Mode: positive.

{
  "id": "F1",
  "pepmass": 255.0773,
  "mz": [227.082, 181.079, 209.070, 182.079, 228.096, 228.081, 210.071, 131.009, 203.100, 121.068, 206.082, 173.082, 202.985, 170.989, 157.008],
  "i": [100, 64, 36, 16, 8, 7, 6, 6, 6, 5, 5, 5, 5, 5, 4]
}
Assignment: Mass differences fit CO to 227.082, C2H2O3 to 181.079. Formula: undetermined. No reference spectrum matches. Retention time: 256 s.

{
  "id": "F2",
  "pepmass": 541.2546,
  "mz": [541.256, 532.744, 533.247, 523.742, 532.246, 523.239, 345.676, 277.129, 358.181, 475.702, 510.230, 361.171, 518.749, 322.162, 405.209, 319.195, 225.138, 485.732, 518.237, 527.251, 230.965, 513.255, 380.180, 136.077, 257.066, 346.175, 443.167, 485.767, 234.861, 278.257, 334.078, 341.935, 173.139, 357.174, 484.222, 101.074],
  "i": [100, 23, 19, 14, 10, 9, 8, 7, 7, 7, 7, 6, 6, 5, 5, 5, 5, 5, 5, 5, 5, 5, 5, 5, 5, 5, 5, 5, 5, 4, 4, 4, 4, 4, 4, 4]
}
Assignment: By mass alone: 173.139 C7H17N4O+, 136.077 C8H10NO+. Often a marker: 136.077 (tyrosine immonium); isomers are possible. Formula: undetermined. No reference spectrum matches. Retention time: 274 s.

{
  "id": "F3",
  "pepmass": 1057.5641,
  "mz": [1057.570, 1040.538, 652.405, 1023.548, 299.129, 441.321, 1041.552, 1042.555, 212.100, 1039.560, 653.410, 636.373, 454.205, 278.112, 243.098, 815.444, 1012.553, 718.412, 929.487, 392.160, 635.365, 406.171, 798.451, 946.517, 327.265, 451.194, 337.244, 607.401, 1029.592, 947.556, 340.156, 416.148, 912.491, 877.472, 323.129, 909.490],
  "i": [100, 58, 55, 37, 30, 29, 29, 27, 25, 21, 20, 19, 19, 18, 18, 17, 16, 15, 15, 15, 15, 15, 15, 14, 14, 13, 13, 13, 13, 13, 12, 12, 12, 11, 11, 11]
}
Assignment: Tentative composition C49H77N12O14+. Confidence 0.58. Retention time: 288 s.
Peak formulas, by exact mass: 1057.570 C49H77N12O14+ (precursor); 1040.538 C49H74N11O14+ loss of NH3; 1039.560 C49H75N12O13+ loss of H2O; 1012.553 C48H74N11O13+ loss of CH3NO
Possible structures for C49H76N12O14 [M+H]+ (probability): C-15 iturin A, CCC(C)CCCCCCCCC1CC(=O)NC(CC(N)=O)C(=O)NC(Cc2ccc(O)cc2)C(=O)NC(CC(N)=O)C(=O)NC(CCC(N)=O)C(=O)N2CCCC2C(=O)NC(CC(N)=O)C(=O)NC(CO)C(=O)N1: 33%; CCCCCCCCCCCCC1CC(=O)NC(CC(N)=O)C(=O)NC(Cc2ccc(O)cc2)C(=O)NC(CC(N)=O)C(=O)NC(CCC(N)=O)C(=O)N2CCCC2C(=O)NC(CC(N)=O)C(=O)NC(CO)C(=O)N1: 11%; not listed: 56%

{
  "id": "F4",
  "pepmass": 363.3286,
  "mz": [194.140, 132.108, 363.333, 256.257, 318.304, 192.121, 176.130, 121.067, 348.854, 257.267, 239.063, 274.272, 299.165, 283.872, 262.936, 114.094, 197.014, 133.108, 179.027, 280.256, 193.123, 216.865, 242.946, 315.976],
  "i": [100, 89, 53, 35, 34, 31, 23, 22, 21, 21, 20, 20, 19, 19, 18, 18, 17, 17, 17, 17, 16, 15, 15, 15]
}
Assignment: Tentative composition C20H44NO4+. The selected precursor is its M+1 isotope peak. Retention time: 290 s.

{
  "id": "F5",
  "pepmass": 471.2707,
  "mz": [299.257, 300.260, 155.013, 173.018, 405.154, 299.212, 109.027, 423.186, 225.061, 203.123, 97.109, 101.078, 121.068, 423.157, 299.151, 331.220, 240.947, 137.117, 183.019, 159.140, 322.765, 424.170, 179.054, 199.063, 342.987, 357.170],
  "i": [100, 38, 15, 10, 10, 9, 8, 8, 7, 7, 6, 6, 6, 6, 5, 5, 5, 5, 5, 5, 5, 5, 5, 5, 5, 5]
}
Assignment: A weak lead: LPG 15:0, C21H43O9P, [M+H]+. Confidence 0.58. Retention time: 348 s.
Peak formulas, by exact mass: 357.170 C14H30O8P+ loss of C7H14O; 299.257 C18H35O3+ loss of C3H9O6P; 179.054 C6H11O6+

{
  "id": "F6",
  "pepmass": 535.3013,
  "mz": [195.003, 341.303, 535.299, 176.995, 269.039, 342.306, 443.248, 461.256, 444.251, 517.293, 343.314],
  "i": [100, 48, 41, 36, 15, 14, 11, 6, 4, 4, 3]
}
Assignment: Probably LPG 18:0, C24H49O9P, as [M+Na]+. Confidence 0.88. Retention time: 404 s.
Peak formulas, by exact mass: 535.299 C24H49NaO9P+ (precursor); 195.003 C3H9NaO6P+

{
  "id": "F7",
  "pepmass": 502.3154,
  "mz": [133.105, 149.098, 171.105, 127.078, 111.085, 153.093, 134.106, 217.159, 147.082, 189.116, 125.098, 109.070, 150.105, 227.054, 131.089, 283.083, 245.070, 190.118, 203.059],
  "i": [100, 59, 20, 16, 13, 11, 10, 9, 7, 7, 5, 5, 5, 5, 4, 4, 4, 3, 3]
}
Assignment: Tentative composition C29H44NO6+. This ion alone may not settle the call. Much of the strong signal is not assigned to this ion. Retention time: 421 s.

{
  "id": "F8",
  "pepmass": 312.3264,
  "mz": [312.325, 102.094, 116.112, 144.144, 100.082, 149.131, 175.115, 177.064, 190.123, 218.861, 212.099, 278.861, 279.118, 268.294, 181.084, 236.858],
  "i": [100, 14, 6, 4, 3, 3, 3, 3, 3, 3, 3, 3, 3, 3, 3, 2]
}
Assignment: Tentative composition C20H42NO+. A better scan would help confirm this. Retention time: 502 s.

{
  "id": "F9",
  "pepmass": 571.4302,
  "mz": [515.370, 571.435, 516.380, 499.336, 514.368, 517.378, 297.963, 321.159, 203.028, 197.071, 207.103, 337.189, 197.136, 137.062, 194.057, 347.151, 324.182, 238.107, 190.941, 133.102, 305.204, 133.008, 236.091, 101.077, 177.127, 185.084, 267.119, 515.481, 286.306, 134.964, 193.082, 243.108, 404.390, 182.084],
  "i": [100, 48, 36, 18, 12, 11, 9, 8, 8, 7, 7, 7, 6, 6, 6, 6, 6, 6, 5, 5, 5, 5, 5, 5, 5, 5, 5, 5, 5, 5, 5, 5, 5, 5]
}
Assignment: Tentative composition C34H60NaO5+. A better scan would help confirm this. Confidence 0.70. Retention time: 575 s.
Peak formulas, by exact mass: 571.435 C34H60NaO5+ (precursor); 515.370 C30H52NaO5+ loss of C4H8; 207.103 C12H15O3+; 177.127 C12H17O+; 133.102 C10H13+

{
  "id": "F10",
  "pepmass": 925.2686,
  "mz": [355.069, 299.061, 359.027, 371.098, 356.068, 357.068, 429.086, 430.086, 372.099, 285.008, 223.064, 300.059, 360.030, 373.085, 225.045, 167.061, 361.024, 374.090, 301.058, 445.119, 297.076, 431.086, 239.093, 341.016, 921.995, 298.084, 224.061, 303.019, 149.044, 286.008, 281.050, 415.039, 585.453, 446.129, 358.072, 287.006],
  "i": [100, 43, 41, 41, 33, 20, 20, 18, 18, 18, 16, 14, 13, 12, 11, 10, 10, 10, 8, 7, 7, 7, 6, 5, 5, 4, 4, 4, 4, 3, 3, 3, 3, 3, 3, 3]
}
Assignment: Reads as siloxane background ion. Confidence 0.95. Retention time: 592 s.

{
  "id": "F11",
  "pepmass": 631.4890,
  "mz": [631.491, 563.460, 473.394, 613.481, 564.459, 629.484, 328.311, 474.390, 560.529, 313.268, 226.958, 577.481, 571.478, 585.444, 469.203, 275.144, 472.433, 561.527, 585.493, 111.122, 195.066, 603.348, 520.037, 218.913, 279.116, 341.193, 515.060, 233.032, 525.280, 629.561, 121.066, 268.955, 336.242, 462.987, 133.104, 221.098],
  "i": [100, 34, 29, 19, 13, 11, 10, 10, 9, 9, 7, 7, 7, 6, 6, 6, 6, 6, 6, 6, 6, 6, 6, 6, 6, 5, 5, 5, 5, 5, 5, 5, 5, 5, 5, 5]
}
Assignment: Mass differences fit H2O to 613.481. By mass alone: 121.066 C8H9O+. Formula: undetermined. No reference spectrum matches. Retention time: 629 s.

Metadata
Organism or sample type: Bacillus subtilis
Instrument: maXis
Strain: EA-CB0015
Genotype: morphotype ML
Data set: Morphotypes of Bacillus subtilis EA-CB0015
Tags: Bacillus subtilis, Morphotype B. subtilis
